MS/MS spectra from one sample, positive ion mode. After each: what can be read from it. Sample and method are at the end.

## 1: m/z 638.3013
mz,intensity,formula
87.0441,26,C4H7O2+
99.0441,3,
105.0547,4,C4H9O3+
155.0703,100,C8H11O3+
173.0810,18,C8H13O4+
191.0912,7,C8H15O5+
241.1071,12,C12H17O5+
259.1178,22,C12H19O6+
277.1280,5,C12H21O7+
345.1543,14,C16H25O8+
363.1647,4,C16H27O9+
431.1902,3,
449.2009,3,
Call: Likely CC(O)CC(=O)OC(C)CC(=O)OC(C)CC(=O)OC(C)CC(=O)OC(C)CC(=O)OC(C)CC(=O)OC(C)CC(=O)O (C28H44O15, [M+NH4]+). Class: Carboxylic acids and derivatives. Eluted at 9.0 min.
Ranked candidates for C28H44O15 [M+NH4]+: CC(O)CC(=O)OC(C)CC(=O)OC(C)CC(=O)OC(C)CC(=O)OC(C)CC(=O)OC(C)CC(=O)OC(C)CC(=O)O (0.74); not listed (0.26)

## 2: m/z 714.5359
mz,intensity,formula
84.0809,4,C5H10N+
86.0965,4,C5H12N+
89.0597,6,C4H9O2+
99.0442,1,C5H7O2+
114.0914,6,C6H12NO+
212.2374,3,C14H30N+
238.2529,4,C16H32N+
240.2687,8,C16H34N+
256.2634,2,C16H34NO+
308.2071,1,
388.3422,16,C22H46NO4+
432.3685,14,C24H50NO5+
476.3949,34,C26H54NO6+
520.4208,10,C28H58NO7+
564.4467,7,C30H62NO8+
714.5365,100,C36H76NO12+ precursor
Call: Ion formula probably C36H76NO12+. Eluted at 9.0 min.
Ranked candidates for C36H75NO12 [M+H]+: CCCCCCCCCCCCN(CCOCCOCCOCCOCCOCCO)CCOCCOCCOCCOCCOCCO (in silico) (0.16); not listed (0.84)

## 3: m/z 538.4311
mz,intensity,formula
89.0596,3,
212.2373,71,C14H30N+
256.2636,6,C16H34NO+
300.2897,6,C18H38NO2+
344.3152,4,C20H42NO3+
388.3423,17,C22H46NO4+
538.4315,100,C28H60NO8+ precursor
Call: Ion C28H60NO8+, likely [M+H]+ of C28H59NO8; structure open. Eluted at 9.0 min.
Ranked candidates for C28H59NO8 [M+H]+: CCCCCCCCCCCCN(CCOCCOCCOCCO)CCOCCOCCOCCO (0.10); not listed (0.90)

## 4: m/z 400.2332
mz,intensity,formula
87.0442,36,C4H7O2+
95.0856,4,
107.0856,3,
119.0859,3,
121.0649,33,C8H9O+
121.1014,3,
133.1013,4,
135.0806,5,C9H11O+
161.0956,3,
163.0756,10,C10H11O2+
177.0921,5,C11H13O2+
177.1275,43,C12H17O+
207.1018,100,C12H15O3+
219.1380,7,C14H19O2+
263.1646,19,C16H23O3+
305.1745,4,
315.1584,3,
327.1434,3,
333.1699,5,C19H25O5+
351.1806,5,C19H27O6+
Call: Ion C20H34NO7+, likely [M+NH4]+ of C20H30O7; structure open. Eluted at 9.1 min.
Ranked candidates for C20H30O7 [M+NH4]+: Cc1cc(CCC(=O)OCCOCCOCC(=O)O)cc(C(C)(C)C)c1O (in silico) (0.10); not listed (0.90)

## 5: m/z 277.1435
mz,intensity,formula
81.0701,11,C6H9+
83.0857,25,C6H11+
93.0700,14,C7H9+
95.0855,12,C7H11+
107.0856,12,C8H11+
121.1011,11,C9H13+
157.1012,11,C12H13+
159.1170,12,C12H15+
165.0911,11,C10H13O2+
171.1382,11,
179.1066,12,C11H15O2+
189.0911,16,C12H13O2+
199.1119,12,C14H15O+
203.1064,14,C13H15O2+
215.1073,11,C14H15O2+
217.1226,21,C14H17O2+
231.1382,54,C15H19O2+
235.1694,100,
241.1226,18,C16H17O2+
259.1333,41,C16H19O3+
259.1696,20,
277.1446,31,C16H21O4+ precursor
Call: Ion formula C16H21O4+; adduct and structure open. Eluted at 9.2 min.

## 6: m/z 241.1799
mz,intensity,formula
79.0544,10,C6H7+
81.0701,23,C6H9+
83.0857,15,C6H11+
91.0542,11,C7H7+
93.0700,25,C7H9+
95.0856,29,C7H11+
97.0649,22,C6H9O+
105.0700,18,C8H9+
107.0855,21,C8H11+
109.1013,13,C8H13+
119.0856,11,C9H11+
121.1012,36,C9H13+
131.0856,29,C10H11+
135.1169,11,C10H15+
141.0910,10,C8H13O2+
145.1013,26,C11H13+
147.1169,64,C11H15+
163.1482,11,C12H19+
187.1482,72,C14H19+
205.1588,17,C14H21O+
223.1694,100,C14H23O2+
241.1803,13,C14H25O3+ precursor
Call: A weak lead: FA 14:2;O, C14H24O3, [M+H]+. Eluted at 9.2 min.

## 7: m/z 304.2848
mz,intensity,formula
87.0442,2,C4H7O2+
88.0758,6,C4H10NO+
93.0699,2,C7H9+
97.0649,3,C6H9O+
100.0758,2,C5H10NO+
102.0914,2,C5H12NO+
109.1012,2,C8H13+
118.0863,11,C5H12NO2+
121.0649,2,
122.0813,5,C4H12NO3+
127.1118,2,C8H15O+
149.0599,4,
155.0704,2,
181.0862,3,
195.1016,2,
205.1226,2,
227.1835,2,
241.1057,2,
255.1229,2,
256.2638,25,C16H34NO+
286.2765,2,
304.2852,100,C17H38NO3+ precursor
Call: Ion formula probably C17H38NO3+. Eluted at 9.2 min.

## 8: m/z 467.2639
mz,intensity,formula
79.0545,50,C6H7+
81.0337,18,C5H5O+
81.0701,41,C6H9+
85.0286,63,C4H5O2+
91.0391,45,C3H7O3+
91.0543,100,C7H7+
93.0700,58,C7H9+
95.0856,29,C7H11+
97.0285,56,C5H5O2+
105.0700,64,C8H9+
107.0856,34,C8H11+
117.0700,16,C9H9+
119.0856,34,C9H11+
121.1013,36,C9H13+
127.0391,27,C6H7O3+
131.0857,35,C10H11+
133.1013,59,C10H13+
135.1168,17,C10H15+
145.1013,25,C11H13+
147.1170,26,C11H15+
171.1170,24,C13H15+
305.2115,44,C19H29O3+
Call: Probably MGMG 16:4, C25H40O9, as [M+H-H2O]+. Eluted at 9.3 min.

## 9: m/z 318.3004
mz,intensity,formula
88.0758,20,C4H10NO+
113.0598,100,C6H9O2+
114.0915,3,
132.1020,14,C6H14NO2+
318.3016,52,C18H40NO3+ precursor
Call: Ion formula probably C18H40NO3+. Eluted at 9.4 min.

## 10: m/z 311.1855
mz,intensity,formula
111.0441,4,C6H7O2+
153.0547,9,C8H9O3+
181.0496,5,C9H9O4+
181.1223,3,
191.1067,5,C12H15O2+
209.1174,100,C12H17O3+
237.1124,81,C13H17O4+
255.1228,14,C13H19O5+
293.1756,7,C17H25O4+
311.1866,5,C17H27O5+ precursor
Call: Ion C17H27O5+, likely [M+H]+ of C17H26O5; structure open. Eluted at 9.4 min.

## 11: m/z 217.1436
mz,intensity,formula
79.0545,9,C6H7+
81.0701,7,C6H9+
83.0857,19,C6H11+
91.0542,3,
93.0700,10,C7H9+
97.1013,72,C7H13+
107.0856,32,C8H11+
109.1012,3,
111.0805,3,
125.0962,100,C8H13O+
131.0855,5,C10H11+
135.0805,25,C9H11O+
153.0911,21,C9H13O2+
157.1018,7,
157.1223,10,C9H17O2+ from *CCCCCCCC(=O)OC
171.1017,10,C9H15O3+
171.1170,6,
185.1174,8,C10H17O3+
199.1118,8,
203.1278,53,C10H19O4+
Call: Likely Dimethyl azelate, COC(=O)CCCCCCCC(=O)OC (C11H20O4, [M+H]+). Eluted at 9.4 min.
Ranked candidates for C11H20O4 [M+H]+: Dimethyl azelate, COC(=O)CCCCCCCC(=O)OC (0.71); 10-Methoxy-10-oxodecanoic acid, COC(=O)CCCCCCCCC(=O)O (0.04); not listed (0.25)

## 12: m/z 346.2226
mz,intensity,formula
81.0701,27,C6H9+
88.0759,31,
91.0542,24,C7H7+
95.0855,32,C7H11+
98.9842,34,
107.0857,23,C8H11+
109.1013,31,C8H13+
114.0916,20,
132.1020,89,
133.1014,22,C10H13+
136.0427,19,
149.0963,33,C10H13O+
150.1126,100,C6H16NO3+
177.0910,22,C11H13O2+
209.1172,21,
265.2168,56,
269.1362,34,
293.2106,22,
302.3060,35,
311.1645,33,
328.2909,19,
329.1748,46,
Call: Ion formula C17H32NO6+; adduct and structure open. A better scan would help confirm this. Eluted at 9.4 min.

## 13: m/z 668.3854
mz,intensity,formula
81.0701,36,C6H9+
85.0286,21,C4H5O2+
91.0390,16,C3H7O3+
95.0856,44,C7H11+
97.0285,12,C5H5O2+
107.0856,10,C8H11+
109.1013,26,C8H13+
121.1012,21,C9H13+
123.1169,18,C9H15+
127.0390,11,C6H7O3+
133.1013,17,C10H13+
135.1169,26,C10H15+
137.1325,18,C10H17+
145.0496,14,C6H9O4+
147.1169,14,C11H15+
151.1482,14,C11H19+
161.1326,19,C12H17+
163.0603,11,C6H11O5+
217.1953,99,C16H25+
235.2059,100,C16H27O+
309.2426,74,C19H33O3+
327.2531,16,C19H35O4+
Call: Ion formula probably C31H58NO14+. Eluted at 9.4 min.

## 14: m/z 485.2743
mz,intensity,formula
79.0545,20,C6H7+
81.0701,31,C6H9+
91.0541,41,C7H7+
93.0700,23,C7H9+
95.0856,29,C7H11+
105.0700,37,C8H9+
107.0856,20,C8H11+
109.1014,13,C8H13+
117.0700,14,C9H9+
119.0857,33,C9H11+
121.1012,46,C9H13+
131.0857,44,C10H11+
133.1013,73,C10H13+
135.1169,26,C10H15+
145.1014,36,C11H13+
147.1169,57,C11H15+
149.0964,16,C10H13O+
157.1014,21,C12H13+
171.1169,35,C13H15+
213.1639,55,C16H21+
231.1748,30,C16H23O+
313.2740,100,C19H37O3+
Call: A weak lead: MGMG 16:4, C25H40O9, [M+H]+. Eluted at 9.4 min.

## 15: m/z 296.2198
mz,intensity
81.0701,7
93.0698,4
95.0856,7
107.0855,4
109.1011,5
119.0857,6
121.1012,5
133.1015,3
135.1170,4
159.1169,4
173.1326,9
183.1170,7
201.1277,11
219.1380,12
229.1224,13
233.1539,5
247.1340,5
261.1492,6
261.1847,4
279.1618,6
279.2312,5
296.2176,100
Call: Fragments with one fitting formula: 95.0856 C7H11+, 93.0698 C7H9+, 81.0701 C6H9+. No confident formula. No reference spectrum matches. Eluted at 9.4 min.

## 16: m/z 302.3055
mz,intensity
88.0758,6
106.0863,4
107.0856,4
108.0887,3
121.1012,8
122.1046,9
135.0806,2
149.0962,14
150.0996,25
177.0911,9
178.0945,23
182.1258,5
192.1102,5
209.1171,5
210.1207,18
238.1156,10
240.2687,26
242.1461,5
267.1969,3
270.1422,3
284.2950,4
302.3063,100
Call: Ion formula C18H40NO2+; adduct and structure open. Eluted at 9.5 min.

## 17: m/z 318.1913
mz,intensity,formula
107.0855,10,C8H11+
113.0597,16,C6H9O2+
121.1012,33,C9H13+
131.0856,4,
135.0805,8,C9H11O+
149.0963,95,C10H13O+
163.0755,12,C10H11O2+
167.1068,3,
177.0911,100,
181.1224,21,C11H17O2+
191.1067,21,C12H15O2+
195.1016,4,
205.0859,3,
209.1173,99,C12H17O3+
219.1381,5,C14H19O2+
237.1124,84,C13H17O4+
241.1435,39,C13H21O4+
269.1386,86,C14H21O5+
270.2788,4,
Call: Ion C15H28NO6+, likely [M+NH4]+ of C15H24O6; structure open. Eluted at 9.6 min.

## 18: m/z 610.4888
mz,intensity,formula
84.0809,3,C5H10N+
86.0966,3,C5H12N+
89.0598,3,
114.0914,4,C6H12NO+
220.1543,1,
234.1703,1,
240.2686,3,C16H34N+
266.2843,3,C18H36N+
268.2999,3,C18H38N+
284.2950,5,C18H38NO+
328.3213,6,C20H42NO2+
372.3474,5,C22H46NO3+
416.3736,36,C24H50NO4+
460.3998,26,C26H54NO5+
504.4265,2,C28H58NO6+
610.4892,100,C32H68NO9+ precursor
Call: Ion formula probably C32H68NO9+. Eluted at 9.6 min.
Ranked candidates for C32H67NO9 [M+H]+: CCCCCCCCCCCCCCN(CCOCCOCCOCCO)CCOCCOCCOCCOCCO (in silico) (0.14); not listed (0.86)

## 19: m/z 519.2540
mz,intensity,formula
79.0545,6,C6H7+
81.0701,7,C6H9+
89.0421,100,C4H9S+
91.0543,10,C7H7+
93.0699,8,C7H9+
95.0856,6,C7H11+
105.0700,7,C8H9+
107.0526,22,C4H11OS+
107.0855,5,C8H11+
109.1014,4,
119.0856,8,C9H11+
121.1012,5,C9H13+
124.9999,34,C2H6O4P+
133.1011,5,C10H13+
145.1014,4,
161.1327,5,C12H17+
181.0257,4,
187.0189,18,
333.2428,12,C21H33O3+
519.2551,10,C25H44O7PS+ precursor
Call: Ion formula probably C25H44O7PS+. Eluted at 9.6 min.

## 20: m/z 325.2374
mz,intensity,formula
79.0544,18,C6H7+
81.0701,33,C6H9+
93.0699,29,C7H9+
95.0856,26,C7H11+
107.0855,21,C8H11+
109.1012,16,C8H13+
121.1012,29,C9H13+
131.0856,15,C10H11+
133.1011,15,C10H13+
135.1168,38,C10H15+
145.1012,14,C11H13+
147.1168,13,C11H15+
149.1326,24,C11H17+
159.1169,16,C12H15+
167.1067,46,C10H15O2+
173.1324,12,C13H17+
209.1171,18,C12H17O3+
215.1796,39,C16H23+
233.1901,30,C16H25O+
237.1118,15,
265.1801,86,C16H25O3+
293.1749,100,
Call: Ion formula C19H33O4+; adduct and structure open. Eluted at 9.6 min.

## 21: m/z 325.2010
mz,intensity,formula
81.0701,41,C6H9+
89.0598,29,
93.0700,28,C7H9+
95.0856,42,C7H11+
107.0856,30,C8H11+
109.1012,28,C8H13+
119.0857,20,C9H11+
121.1012,32,C9H13+
131.0856,20,C10H11+
133.1011,24,C10H13+
135.1169,37,C10H15+
145.1012,24,C11H13+
149.1326,24,C11H17+
159.1172,22,C12H15+
167.1068,39,C10H15O2+
196.1259,21,
209.1169,25,C12H17O3+
215.1796,30,C16H23+
233.1900,24,C16H25O+
265.1803,77,C16H25O3+
293.1754,100,C17H25O4+
317.2354,26,
Call: Ion C18H29O5+, likely [M+H]+ of C18H28O5; structure open. Eluted at 9.6 min.

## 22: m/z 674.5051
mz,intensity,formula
97.0648,3,
99.0805,5,C6H11O+
101.0961,4,C6H13O+
115.0755,20,C6H11O2+
117.0911,100,C6H13O2+
175.1330,39,C9H19O3+
233.1748,14,C12H25O4+
291.2173,3,
Call: Likely PPG (11), CC(O)COC(C)COC(C)COC(C)COC(C)COC(C)COC(C)COC(C)COC(C)COC(C)COC(C)CO (C33H68O12, [M+NH4]+). Class: Organooxygen compounds. Eluted at 9.7 min.
Ranked candidates for C33H68O12 [M+NH4]+: PPG (11), CC(O)COC(C)COC(C)COC(C)COC(C)COC(C)COC(C)COC(C)COC(C)COC(C)COC(C)CO (0.71); not listed (0.29)

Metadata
Source given for the study: environmental samples
MS platform: Q Exactive
Preparation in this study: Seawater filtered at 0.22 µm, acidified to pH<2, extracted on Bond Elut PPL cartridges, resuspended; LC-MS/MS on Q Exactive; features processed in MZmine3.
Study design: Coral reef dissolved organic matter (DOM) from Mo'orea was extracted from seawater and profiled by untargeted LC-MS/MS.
Material: seawater DOM (PPL extract)
Method: Q Exactive LC-MS/MS, PPL extract
Setting: coral reef, Mo'orea
Dataset: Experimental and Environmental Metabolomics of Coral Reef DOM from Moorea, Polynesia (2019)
